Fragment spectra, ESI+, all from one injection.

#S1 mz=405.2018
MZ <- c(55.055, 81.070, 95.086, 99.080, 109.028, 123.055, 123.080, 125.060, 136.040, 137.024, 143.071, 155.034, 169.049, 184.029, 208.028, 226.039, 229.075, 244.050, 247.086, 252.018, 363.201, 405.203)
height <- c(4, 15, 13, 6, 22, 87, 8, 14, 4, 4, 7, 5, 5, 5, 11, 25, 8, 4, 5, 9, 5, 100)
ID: Low-mass fragments fit 169.049 C8H9O4+, 155.034 C7H7O4+, 143.071 C7H11O3+, 125.060 C7H9O2+, 123.055 C6H7N2O+, 109.028 C6H5O2+, 99.080 C6H11O+, 95.086 C7H11+, 81.070 C6H9+. No formula scored well. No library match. Retention time: 1.3 min.

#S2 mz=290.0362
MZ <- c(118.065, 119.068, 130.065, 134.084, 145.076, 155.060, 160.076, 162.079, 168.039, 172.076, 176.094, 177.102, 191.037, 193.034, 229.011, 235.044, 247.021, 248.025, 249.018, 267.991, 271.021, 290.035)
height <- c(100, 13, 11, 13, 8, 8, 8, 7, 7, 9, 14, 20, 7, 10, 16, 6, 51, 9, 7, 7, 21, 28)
ion <- c("C8H8N+ (C2H5ClN2O3S lost)", NA, "C9H8N+ (CH5ClN2O3S lost)", "C8H10N2+•", "C9H9N2+ (CH4ClNO3S lost)", "C10H7N2+ (H6ClNO3S lost)", NA, NA, NA, NA, "C10H12N2O+•", "C10H13N2O+ (ClNO2S lost)", "C10H8ClN2+ (H5NO3S lost)", NA, NA, NA, NA, NA, NA, NA, NA, "precursor")
ID: [M+H]+ of C10H12ClN3O3S; best candidate, uncertain: Quinethazone, CCC1NC(=O)c2cc(S(N)(=O)=O)c(Cl)cc2N1. Likely class: Diazanaphthalenes. Retention time: 1.6 min.
Ranked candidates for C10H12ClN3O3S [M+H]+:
- 0.58 Quinethazone, CCC1NC(=O)c2cc(S(N)(=O)=O)c(Cl)cc2N1
- 0.42 something else

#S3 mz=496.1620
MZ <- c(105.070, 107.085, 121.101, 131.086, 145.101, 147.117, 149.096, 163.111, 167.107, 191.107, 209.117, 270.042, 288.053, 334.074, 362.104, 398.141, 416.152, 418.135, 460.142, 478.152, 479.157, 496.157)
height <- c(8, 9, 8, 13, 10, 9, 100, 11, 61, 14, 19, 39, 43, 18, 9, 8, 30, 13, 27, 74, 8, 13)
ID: Precursor loses H2O to 478.152, 2 H2O to 460.142. Low-mass fragments fit 163.111 C11H15O+, 149.096 C10H13O+, 145.101 C11H13+, 131.086 C10H11+, 107.085 C8H11+, 105.070 C8H9+. No formula scored well. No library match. Retention time: 2.2 min.

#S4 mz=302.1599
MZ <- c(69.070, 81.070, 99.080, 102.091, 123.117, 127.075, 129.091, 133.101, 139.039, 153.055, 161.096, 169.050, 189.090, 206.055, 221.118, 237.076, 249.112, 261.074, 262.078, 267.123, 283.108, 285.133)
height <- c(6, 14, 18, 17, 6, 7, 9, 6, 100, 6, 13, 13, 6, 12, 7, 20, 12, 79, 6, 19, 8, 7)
ion <- c("C5H9+", "C6H9+", "C6H11O+", "C5H12NO+", "C9H15+ (C5H9NO6 lost)", "C7H11O2+ (C7H13NO4 lost)", "C7H13O2+ (C7H11NO4 lost)", NA, "C7H7O3+ (C7H17NO3 lost)", "C8H9O3+ (C6H15NO3 lost)", "C11H13O+ (C3H11NO5 lost)", "C8H9O4+ (C6H15NO2 lost)", "C12H13O2+ (C2H11NO4 lost)", NA, "C13H17O3+ (CH7NO3 lost)", NA, "C14H17O4+ (2 H2O + NH3 lost)", NA, NA, "C14H19O5+ (H2O + NH3 lost)", NA, "C14H21O6+ (NH3 lost)")
ID: Ion formula probably C14H24NO6+. Retention time: 2.5 min.

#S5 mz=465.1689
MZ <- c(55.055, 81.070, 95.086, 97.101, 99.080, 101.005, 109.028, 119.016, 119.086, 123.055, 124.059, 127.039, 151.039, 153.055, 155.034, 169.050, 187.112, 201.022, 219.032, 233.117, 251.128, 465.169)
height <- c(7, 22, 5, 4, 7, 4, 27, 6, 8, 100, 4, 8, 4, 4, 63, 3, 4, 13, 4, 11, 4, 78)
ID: Tentative formulas, best first: C22H29N2O7S+ (score 0.70, explains 97%); C24H26N4O4P+ (score 0.21, explains 93%). The first would be C22H28N2O7S as [M+H]+. If C22H29N2O7S+: fragment formulas: 233.117 C14H17O3+, 201.022 C8H9O4S+, 187.112 C13H15O+, 155.034 C7H7O4+, 127.039 C6H7O3+, 123.055 C6H7N2O+, 119.086 C9H11+, 119.016 C4H7O2S+, 109.028 C6H5O2+, 99.080 C6H11O+, 95.086 C7H11+, 81.070 C6H9+, 55.055 C4H7+. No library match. Retention time: 2.7 min.

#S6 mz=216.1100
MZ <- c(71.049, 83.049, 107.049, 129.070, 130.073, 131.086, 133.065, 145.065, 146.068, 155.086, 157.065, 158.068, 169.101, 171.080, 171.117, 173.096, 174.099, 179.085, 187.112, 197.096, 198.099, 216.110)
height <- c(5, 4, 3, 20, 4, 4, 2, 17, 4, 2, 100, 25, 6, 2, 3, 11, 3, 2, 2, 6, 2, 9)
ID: Composition C14H15O2+; not identified further. What was isolated is the M+1 isotope of that ion. Retention time: 2.8 min.

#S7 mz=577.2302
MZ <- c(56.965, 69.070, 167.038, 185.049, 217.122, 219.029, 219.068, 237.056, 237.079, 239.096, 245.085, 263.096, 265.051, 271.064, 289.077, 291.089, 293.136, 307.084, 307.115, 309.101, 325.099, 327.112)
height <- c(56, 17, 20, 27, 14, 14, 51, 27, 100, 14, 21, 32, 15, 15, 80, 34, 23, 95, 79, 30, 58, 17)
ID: Low-mass fragments fit 69.070 C5H9+. No formula scored well. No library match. Retention time: 2.8 min.

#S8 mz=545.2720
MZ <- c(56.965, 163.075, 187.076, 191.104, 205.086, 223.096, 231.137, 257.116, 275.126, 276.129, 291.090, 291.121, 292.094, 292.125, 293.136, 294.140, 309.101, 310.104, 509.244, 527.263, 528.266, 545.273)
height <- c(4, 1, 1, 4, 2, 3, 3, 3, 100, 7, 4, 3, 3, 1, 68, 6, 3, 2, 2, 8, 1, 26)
ion <- c(NA, NA, NA, NA, NA, NA, NA, NA, "C14H20NaO4+", NA, NA, NA, NA, NA, "C14H22NaO5+", NA, NA, NA, NA, "C28H40NaO8+ (H2O lost)", NA, "precursor")
ID: Ion formula probably C28H42NaO9+. Retention time: 2.9 min.

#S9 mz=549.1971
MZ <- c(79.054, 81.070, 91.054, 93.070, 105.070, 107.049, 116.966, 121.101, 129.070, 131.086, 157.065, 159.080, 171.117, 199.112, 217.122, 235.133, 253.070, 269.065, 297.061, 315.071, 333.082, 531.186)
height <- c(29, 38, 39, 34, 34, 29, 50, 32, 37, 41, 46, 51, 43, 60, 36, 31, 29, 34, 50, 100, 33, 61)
ion <- c("C6H7+", "C6H9+", "C7H7+", "C7H9+", "C8H9+", "C7H7O+", NA, NA, "C10H9+", "C10H11+", "C11H9O+", "C11H11O+", "C13H15+", "C14H15O+", "C14H17O2+", "C14H19O3+", "C12H13O6+", "C12H13O7+", "C13H13O8+", "C13H15O9+", "C13H17O10+", "C27H31O11+ (H2O lost)")
ID: Ion C27H33O12+, likely [M+H]+ of C27H32O12; structure open. Retention time: 2.9 min.

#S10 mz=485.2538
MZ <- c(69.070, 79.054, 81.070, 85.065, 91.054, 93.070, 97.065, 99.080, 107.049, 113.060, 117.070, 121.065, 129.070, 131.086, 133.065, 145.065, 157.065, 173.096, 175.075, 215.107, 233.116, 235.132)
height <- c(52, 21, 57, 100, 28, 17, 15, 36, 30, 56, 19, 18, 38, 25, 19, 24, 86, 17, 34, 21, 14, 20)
ion <- c("C5H9+", "C6H7+", "C6H9+", "C5H9O+", "C7H7+", "C7H9+", "C6H9O+", "C6H11O+", "C7H7O+", "C6H9O2+", "C9H9+", "C8H9O+", "C10H9+", "C10H11+", "C9H9O+", "C10H9O+", "C11H9O+", "C12H13O+", "C11H11O2+", "C14H15O2+", NA, "C14H19O3+")
ID: Ion formula probably C28H37O7+. Retention time: 3.0 min.

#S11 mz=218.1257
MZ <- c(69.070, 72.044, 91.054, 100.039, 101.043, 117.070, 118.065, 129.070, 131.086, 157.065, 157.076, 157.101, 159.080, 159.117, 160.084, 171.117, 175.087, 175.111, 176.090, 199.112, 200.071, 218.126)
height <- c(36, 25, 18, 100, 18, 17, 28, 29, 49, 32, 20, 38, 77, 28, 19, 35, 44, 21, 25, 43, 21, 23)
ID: Ion formula probably C14H17O2+. What was isolated is the M+1 isotope of that ion. Retention time: 3.0 min.

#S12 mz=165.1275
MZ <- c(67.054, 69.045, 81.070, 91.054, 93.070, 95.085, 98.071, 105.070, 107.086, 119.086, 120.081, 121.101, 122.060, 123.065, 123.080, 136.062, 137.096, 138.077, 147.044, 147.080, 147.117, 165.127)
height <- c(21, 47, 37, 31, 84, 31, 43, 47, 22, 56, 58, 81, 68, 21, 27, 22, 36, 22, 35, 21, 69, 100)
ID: Precursor loses C2H4 to 137.096, C3H6 to 123.080, C2H6O to 119.086. Tentative formulas, best first: C11H17O+ (score 0.87, explains 62%). If C11H17O+: assigned ions: 137.096 C9H13O+, 123.080 C8H11O+, 119.086 C9H11+, 107.086 C8H11+, 105.070 C8H9+, 95.085 C7H11+, 93.070 C7H9+, 91.054 C7H7+, 81.070 C6H9+, 67.054 C5H7+. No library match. Retention time: 3.0 min.

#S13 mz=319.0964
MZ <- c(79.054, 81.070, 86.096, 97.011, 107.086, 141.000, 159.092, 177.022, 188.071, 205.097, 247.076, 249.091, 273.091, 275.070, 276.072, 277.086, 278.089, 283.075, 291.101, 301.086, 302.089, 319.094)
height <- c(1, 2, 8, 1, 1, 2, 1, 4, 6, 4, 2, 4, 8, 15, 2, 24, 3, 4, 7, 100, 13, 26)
ion <- c(NA, NA, NA, NA, NA, NA, NA, NA, NA, NA, NA, NA, "C19H13O2+ (CH2O2 lost)", "C18H11O3+ (C2H4O lost)", NA, "C18H13O3+ (C2H2O lost)", NA, "C20H11O2+ (2 H2O lost)", "C19H15O3+ (CO lost)", "C20H13O3+ (H2O lost)", NA, "precursor")
ID: Ion C20H15O4+, likely [M+H]+ of C20H14O4; structure open. Retention time: 3.1 min.

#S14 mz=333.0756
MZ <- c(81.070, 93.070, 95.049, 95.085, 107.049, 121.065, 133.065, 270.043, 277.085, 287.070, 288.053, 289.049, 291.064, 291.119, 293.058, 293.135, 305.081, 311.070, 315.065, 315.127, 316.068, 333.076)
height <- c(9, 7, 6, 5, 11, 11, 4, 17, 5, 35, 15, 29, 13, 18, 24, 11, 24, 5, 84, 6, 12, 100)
ion <- c(NA, NA, NA, NA, NA, NA, NA, NA, "C18H13O3+ (C2O2 lost)", "C19H11O3+ (CH2O2 lost)", NA, NA, NA, NA, NA, NA, "C19H13O4+ (CO lost)", NA, "C20H11O4+ (H2O lost)", NA, NA, "precursor")
ID: Ion formula probably C20H13O5+. The call may need more than this one scan. Retention time: 3.1 min.

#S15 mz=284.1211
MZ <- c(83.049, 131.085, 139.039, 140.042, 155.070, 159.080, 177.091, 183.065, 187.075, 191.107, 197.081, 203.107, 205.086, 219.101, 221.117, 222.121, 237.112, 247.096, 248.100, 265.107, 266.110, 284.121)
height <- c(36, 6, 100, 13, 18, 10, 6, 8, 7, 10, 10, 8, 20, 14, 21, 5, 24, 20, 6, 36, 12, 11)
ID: Low-mass fragments fit 155.070 C8H11O3+, 131.085 C10H11+, 83.049 C5H7O+. No formula scored well. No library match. Retention time: 3.3 min.

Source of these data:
Source: Alternaria
Acquired on: Q Exactive
Time: 3 weeks
Method: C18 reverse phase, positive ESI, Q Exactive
Extract: ethyl acetate
Material: fungal culture extract
Dataset: Chemical and Genetic Fungal Diversity
Keywords: LCMS, ALTERNARIA
